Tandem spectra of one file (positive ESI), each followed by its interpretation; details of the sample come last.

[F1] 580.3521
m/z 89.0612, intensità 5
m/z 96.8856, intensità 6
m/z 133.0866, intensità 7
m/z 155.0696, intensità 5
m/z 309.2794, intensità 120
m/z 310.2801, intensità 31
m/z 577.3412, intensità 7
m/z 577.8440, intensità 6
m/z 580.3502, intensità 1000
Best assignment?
Fragments with one fitting formula: 133.0866 C6H13O3+. Tentative formulas, best first: C28H56NO7P2+ (score 0.26, explains 68%). RT 8.7 min.

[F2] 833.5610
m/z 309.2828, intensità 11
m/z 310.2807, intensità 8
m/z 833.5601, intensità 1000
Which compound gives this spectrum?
Tentative composition C42H82NaO14+. Another ion of the same compound would help confirm this. RT 8.9 min.

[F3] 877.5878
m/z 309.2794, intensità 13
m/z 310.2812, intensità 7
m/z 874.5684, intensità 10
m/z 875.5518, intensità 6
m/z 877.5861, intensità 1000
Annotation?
Tentative composition C44H86NaO15+. Another ion of the same compound would help confirm this. RT 8.9 min.

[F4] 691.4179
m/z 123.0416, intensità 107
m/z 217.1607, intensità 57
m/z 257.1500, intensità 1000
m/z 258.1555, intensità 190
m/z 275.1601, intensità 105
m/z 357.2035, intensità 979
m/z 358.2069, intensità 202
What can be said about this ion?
Tentative composition C40H60NaO8+. Class: Prenol lipids. RT 7.1 min.
Annotated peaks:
- 123.0416 C5H8NaO2+
- 257.1500 C15H22NaO2+
- 275.1601 C15H24NaO3+

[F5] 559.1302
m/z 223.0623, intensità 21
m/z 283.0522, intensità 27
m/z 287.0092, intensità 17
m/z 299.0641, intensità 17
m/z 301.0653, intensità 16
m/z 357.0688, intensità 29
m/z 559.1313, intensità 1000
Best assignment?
Reads as siloxane background ion. A better scan would help confirm this. RT 9.0 min.

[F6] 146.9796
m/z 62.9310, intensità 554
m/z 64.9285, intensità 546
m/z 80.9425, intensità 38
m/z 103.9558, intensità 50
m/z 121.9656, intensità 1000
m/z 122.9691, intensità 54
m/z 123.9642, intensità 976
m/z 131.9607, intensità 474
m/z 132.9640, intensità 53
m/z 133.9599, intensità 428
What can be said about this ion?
Reads as inorganic or metal-containing ion. RT 9.8 min.

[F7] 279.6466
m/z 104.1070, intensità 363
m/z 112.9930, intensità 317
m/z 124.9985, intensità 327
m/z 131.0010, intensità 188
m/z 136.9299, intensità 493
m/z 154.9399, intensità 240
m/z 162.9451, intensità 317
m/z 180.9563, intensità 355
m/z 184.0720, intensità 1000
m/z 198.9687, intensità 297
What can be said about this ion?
Unassigned. RT 6.8 min.

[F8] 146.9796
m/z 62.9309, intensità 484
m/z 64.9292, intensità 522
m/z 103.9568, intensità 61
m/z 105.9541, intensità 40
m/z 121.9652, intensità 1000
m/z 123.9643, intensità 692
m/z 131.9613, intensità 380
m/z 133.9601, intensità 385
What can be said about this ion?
Reads as inorganic or metal-containing ion. RT 9.3 min.

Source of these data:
Source given for the study: food metagenome
Acquired on: maXis
Study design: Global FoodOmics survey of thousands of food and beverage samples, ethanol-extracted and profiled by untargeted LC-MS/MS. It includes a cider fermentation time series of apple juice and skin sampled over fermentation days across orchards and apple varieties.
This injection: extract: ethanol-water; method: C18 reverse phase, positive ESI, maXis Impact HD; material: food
Title: GFOP - Food - Plate1-26;28
